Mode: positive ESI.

{"spectrum": "F1", "pepmass": 371.2946, "z": "1+", "Mz": [89.059, 95.085, 107.070, 109.101, 115.075, 121.101, 133.085, 135.116, 147.116, 149.132, 161.132, 163.147, 175.148, 177.111, 189.163, 195.137, 201.163, 203.178, 207.137, 209.153, 211.147, 215.179, 221.153, 229.159, 229.194, 235.168, 243.210, 249.184, 261.184, 263.199, 275.200, 289.215, 321.257, 325.252, 339.267, 371.293], "RelativeIntensity": [44, 5, 4, 7, 6, 5, 38, 11, 7, 9, 8, 6, 7, 5, 6, 3, 6, 5, 3, 6, 4, 11, 3, 5, 7, 9, 7, 6, 13, 4, 11, 7, 6, 3, 11, 100], "annotation": ["", "C7H11+", "", "C8H13+", "C6H11O2+", "C9H13+", "", "C10H15+", "C11H15+", "C11H17+", "C12H17+", "C12H19+", "C13H19+", "", "C14H21+", "C12H19O2+", "C15H21+", "C15H23+", "C13H19O2+", "C13H21O2+", "C16H19+", "C16H23+", "C14H21O2+", "", "C17H25+", "C15H23O2+", "C18H27+", "C16H25O2+", "C17H25O2+", "C17H27O2+", "C18H27O2+ (C7H12 lost)", "C19H29O2+ (C6H10 lost)", "C24H33+ (CH6O2 lost)", "C23H33O+ (C2H6O lost)", "C24H35O+ (CH4O lost)", "C25H39O2+ (precursor)"]}
Interpretation: Likely Methyl Deoxycholate, COC(=O)CCC(C)C1CCC2C3CCC4CC(O)CCC4(C)C3CC(O)C12C or a close isomer (C25H42O4, [M+H-2H2O]+). Likely class: Steroids and steroid derivatives. Retention time: 0.1 min.
Ranked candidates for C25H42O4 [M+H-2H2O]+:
  Methyl Deoxycholate, COC(=O)CCC(C)C1CCC2C3CCC4CC(O)CCC4(C)C3CC(O)C12C 0.12
  COC(=O)CCC(C)C1CCC2C3C(O)CC4CC(O)CCC4(C)C3CCC12C 0.04
  none of these 0.84

{"spectrum": "F2", "pepmass": 303.1956, "z": "1+", "Mz": [97.064, 109.064, 133.101, 145.101, 159.115, 161.096, 161.132, 177.054, 187.111, 189.126, 201.091, 201.127, 207.065, 215.143, 219.138, 227.143, 229.085, 229.122, 229.159, 239.142, 243.100, 243.137, 243.173, 257.115, 257.153, 257.189, 267.174, 271.095, 271.168, 275.129, 275.164, 285.114, 285.148, 285.184, 285.220, 303.195], "RelativeIntensity": [7, 5, 3, 3, 3, 3, 3, 9, 4, 3, 3, 6, 4, 4, 3, 4, 3, 4, 4, 4, 7, 10, 5, 5, 36, 7, 12, 4, 5, 3, 3, 4, 59, 28, 4, 100], "annotation": ["C6H9O+", "C7H9O+", "C10H13+", "C11H13+", "C12H15+", "C11H13O+", "C12H17+", "C10H9O3+", "C13H15O+", "C13H17O+", "C13H13O2+", "C14H17O+", "", "C15H19O+ (C4H8O2 lost)", "C14H19O2+ (C5H8O lost)", "C16H19O+ (C3H8O2 lost)", "", "C15H17O2+ (C4H10O lost)", "", "C17H19O+ (C2H8O2 lost)", "", "C16H19O2+ (C3H8O lost)", "C17H23O+ (C2H4O2 lost)", "", "C17H21O2+ (C2H6O lost)", "C18H25O+ (CH2O2 lost)", "C19H23O+ (2 H2O lost)", "", "C18H23O2+ (CH4O lost)", "", "", "", "", "C19H25O2+ (H2O lost)", "", "C19H27O3+ (precursor)"]}
Interpretation: The ion is C19H27O3+. Retention time: 0.2 min.
Ranked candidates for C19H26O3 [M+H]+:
  formestane, CC12CCC3C(CCC4=C(O)C(=O)CCC43C)C1CCC2=O 0.05
  9alpha-hydroxy-androst-4-ene-3,17-dione, CC12CCC3(O)C(CCC4=CC(=O)CCC43C)C1CCC2=O 0.05
  CC12CCC3C(CC=C4CC(=O)CCC43C)C1CC(O)C2=O 0.04
  CC12CCC3C(CCC4=CC(=O)CCC43C)C1CC(=O)OC2 0.03
  none of these 0.83

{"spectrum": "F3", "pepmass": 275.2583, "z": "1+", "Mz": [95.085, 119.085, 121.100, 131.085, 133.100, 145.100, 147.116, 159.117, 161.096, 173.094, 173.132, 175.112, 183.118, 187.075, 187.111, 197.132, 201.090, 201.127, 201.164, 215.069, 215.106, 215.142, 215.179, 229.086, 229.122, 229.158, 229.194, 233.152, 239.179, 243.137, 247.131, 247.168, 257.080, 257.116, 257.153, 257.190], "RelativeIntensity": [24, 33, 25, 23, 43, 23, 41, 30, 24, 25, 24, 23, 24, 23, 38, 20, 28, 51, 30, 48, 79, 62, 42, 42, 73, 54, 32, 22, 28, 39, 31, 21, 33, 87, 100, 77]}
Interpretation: Best ion formula, uncertain: C16H35O3+. The call may need more than this one scan. Retention time: 0.2 min.

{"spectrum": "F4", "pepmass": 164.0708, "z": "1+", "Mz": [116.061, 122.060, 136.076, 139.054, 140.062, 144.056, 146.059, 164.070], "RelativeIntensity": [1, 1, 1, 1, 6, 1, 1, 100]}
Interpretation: Best ion formula, uncertain: C9H10NO2+. Retention time: 0.4 min.

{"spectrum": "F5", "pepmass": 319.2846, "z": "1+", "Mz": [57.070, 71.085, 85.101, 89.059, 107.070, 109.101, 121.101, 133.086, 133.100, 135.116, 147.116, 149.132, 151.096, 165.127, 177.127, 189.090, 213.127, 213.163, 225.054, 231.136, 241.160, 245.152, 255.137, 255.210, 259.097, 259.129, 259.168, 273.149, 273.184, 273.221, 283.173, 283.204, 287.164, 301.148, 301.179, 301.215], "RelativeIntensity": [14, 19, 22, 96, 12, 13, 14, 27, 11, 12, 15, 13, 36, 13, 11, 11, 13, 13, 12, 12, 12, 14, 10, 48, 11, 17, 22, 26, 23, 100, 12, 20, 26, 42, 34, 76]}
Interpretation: The ion is C18H39O4+. Retention time: 0.4 min.

{"spectrum": "F6", "pepmass": 271.2632, "z": "1+", "Mz": [57.070, 69.069, 71.085, 81.070, 83.085, 85.101, 95.085, 97.064, 97.101, 103.075, 107.085, 109.101, 111.080, 117.091, 121.101, 125.096, 131.106, 135.116, 139.111, 149.132, 163.148, 197.132, 211.075, 211.111, 211.148, 213.163, 225.127, 229.121, 243.099, 243.138, 243.174, 253.087, 253.123, 253.158, 253.194, 271.263], "RelativeIntensity": [4, 3, 4, 2, 4, 4, 3, 2, 4, 12, 2, 3, 2, 8, 3, 3, 3, 3, 2, 3, 2, 2, 6, 2, 2, 2, 2, 2, 2, 2, 5, 2, 3, 2, 9, 100], "annotation": ["C4H9+", "C5H9+", "C5H11+", "C6H9+", "C6H11+", "C6H13+", "C7H11+", "C6H9O+", "C7H13+", "C5H11O2+", "C8H11+", "C8H13+", "C7H11O+", "C6H13O2+", "C9H13+", "C8H13O+", "C7H15O2+", "C10H15+", "C9H15O+", "C11H17+", "", "", "", "", "", "", "", "", "", "", "", "", "", "", "", "C17H35O2+ (precursor)"]}
Interpretation: Ion C17H35O2+, likely [M+H]+ of C17H34O2; structure open. Likely class: Fatty Acyls. Retention time: 0.5 min.
Ranked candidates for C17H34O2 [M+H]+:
  Methyl hexadecanoate, CCCCCCCCCCCCCCCC(=O)OC 0.13
  none of these 0.87

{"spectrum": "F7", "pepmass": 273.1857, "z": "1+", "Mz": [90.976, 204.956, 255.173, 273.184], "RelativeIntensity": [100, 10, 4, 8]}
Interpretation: Best ion formula, uncertain: C18H25O2+. A better scan would help confirm this. Much of the strong signal is not assigned to this ion. Retention time: 0.6 min.

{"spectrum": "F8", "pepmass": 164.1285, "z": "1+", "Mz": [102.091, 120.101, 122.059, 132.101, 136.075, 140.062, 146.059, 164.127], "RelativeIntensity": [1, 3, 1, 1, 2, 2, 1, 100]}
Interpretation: [M]+ of C7H18NO3, probably tris(2-hydroxyethyl)-methylazanium, C[N+](CCO)(CCO)CCO. Retention time: 0.6 min.

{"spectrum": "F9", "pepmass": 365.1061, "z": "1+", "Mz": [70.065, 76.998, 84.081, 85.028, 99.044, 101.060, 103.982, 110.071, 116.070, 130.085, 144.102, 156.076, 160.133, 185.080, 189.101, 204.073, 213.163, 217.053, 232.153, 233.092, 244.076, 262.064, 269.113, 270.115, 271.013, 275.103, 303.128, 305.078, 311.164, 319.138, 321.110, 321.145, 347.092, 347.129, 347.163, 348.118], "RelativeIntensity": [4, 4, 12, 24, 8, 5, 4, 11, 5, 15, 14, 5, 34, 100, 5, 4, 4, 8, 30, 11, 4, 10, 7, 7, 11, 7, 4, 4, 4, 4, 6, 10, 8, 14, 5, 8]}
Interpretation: Low-mass fragments fit 160.133 C8H18NO2+, 130.085 C6H12NO2+, 99.044 C5H7O2+, 85.028 C4H5O2+, 84.081 C5H10N+. Formula: undetermined. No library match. Retention time: 0.6 min.

{"spectrum": "F10", "pepmass": 351.2857, "z": "1+", "Mz": [160.133, 161.136, 218.175, 219.178, 351.285], "RelativeIntensity": [100, 9, 97, 14, 24], "annotation": ["C8H18NO2+", "", "C11H24NO3+", "", "C17H39N2O5+ (precursor)"]}
Interpretation: Tentatively CC(O)COC(C)CN(CCN(CC(C)O)CC(C)O)CC(C)O (C17H38N2O5, [M+H]+). Retention time: 0.6 min.
Ranked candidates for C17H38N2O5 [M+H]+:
  CC(O)COC(C)CN(CCN(CC(C)O)CC(C)O)CC(C)O 0.62
  none of these 0.38

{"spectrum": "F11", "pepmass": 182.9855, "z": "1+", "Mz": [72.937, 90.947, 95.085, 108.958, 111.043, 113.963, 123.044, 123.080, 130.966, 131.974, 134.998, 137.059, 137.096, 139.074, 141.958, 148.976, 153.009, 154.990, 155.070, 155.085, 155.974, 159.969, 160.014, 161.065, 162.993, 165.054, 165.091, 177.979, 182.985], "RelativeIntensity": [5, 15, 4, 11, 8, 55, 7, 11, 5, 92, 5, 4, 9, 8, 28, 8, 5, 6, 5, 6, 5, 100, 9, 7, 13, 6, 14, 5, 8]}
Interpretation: Reads as inorganic or metal-containing ion. A better scan would help confirm this. Retention time: 0.7 min.

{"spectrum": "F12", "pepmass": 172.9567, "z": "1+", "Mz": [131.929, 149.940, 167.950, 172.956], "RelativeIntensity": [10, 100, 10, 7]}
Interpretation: Reads as inorganic or metal-containing ion. Retention time: 0.8 min.

{"spectrum": "F13", "pepmass": 263.1966, "z": "1+", "Mz": [130.086, 162.076, 235.201, 263.195], "RelativeIntensity": [100, 5, 4, 43], "annotation": ["C6H12NO2+", "C6H12NO4+", "C11H27N2O3+ (CO lost)", "C12H27N2O4+ (precursor)"]}
Interpretation: Best ion formula, uncertain: C12H27N2O4+. Another ion of the same compound would help confirm this. Retention time: 0.8 min.

{"spectrum": "F14", "pepmass": 277.2125, "z": "1+", "Mz": [144.101, 277.212], "RelativeIntensity": [100, 12], "annotation": ["C7H14NO2+", "C13H29N2O4+ (precursor)"]}
Interpretation: Ion C13H29N2O4+, likely [M+H]+ of C13H28N2O4; structure open. Likely class: Carboxylic acids and derivatives. Retention time: 0.9 min.

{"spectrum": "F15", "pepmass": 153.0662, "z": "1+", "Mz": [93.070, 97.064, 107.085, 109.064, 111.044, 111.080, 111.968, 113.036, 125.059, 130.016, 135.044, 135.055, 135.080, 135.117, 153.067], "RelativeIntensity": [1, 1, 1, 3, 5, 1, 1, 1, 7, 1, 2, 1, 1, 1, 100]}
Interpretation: Precursor loses H2O to 135.055. Candidate ion formulas, none certain: C7H9N2O2+ (55% of fragment height). If right, neutral C7H8N2O2, [M+H]+. Under C7H9N2O2+: peaks explained: 135.055 C7H7N2O+, 111.044 C6H7O2+, 97.064 C6H9O+. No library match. Retention time: 1.0 min.

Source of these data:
Source given for the study: environmental samples
Acquired on: LTQ Orbitrap Elite
Study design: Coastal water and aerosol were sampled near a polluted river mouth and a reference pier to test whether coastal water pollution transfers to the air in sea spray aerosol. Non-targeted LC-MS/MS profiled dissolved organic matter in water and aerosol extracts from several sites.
Setting: river water (Tijuana River)
Extract: PPL solid-phase extraction
Site: Tijuana River
Latitude and longitude as deposited: 32.55 N, 117.08 W
Material: seawater or river water
Method: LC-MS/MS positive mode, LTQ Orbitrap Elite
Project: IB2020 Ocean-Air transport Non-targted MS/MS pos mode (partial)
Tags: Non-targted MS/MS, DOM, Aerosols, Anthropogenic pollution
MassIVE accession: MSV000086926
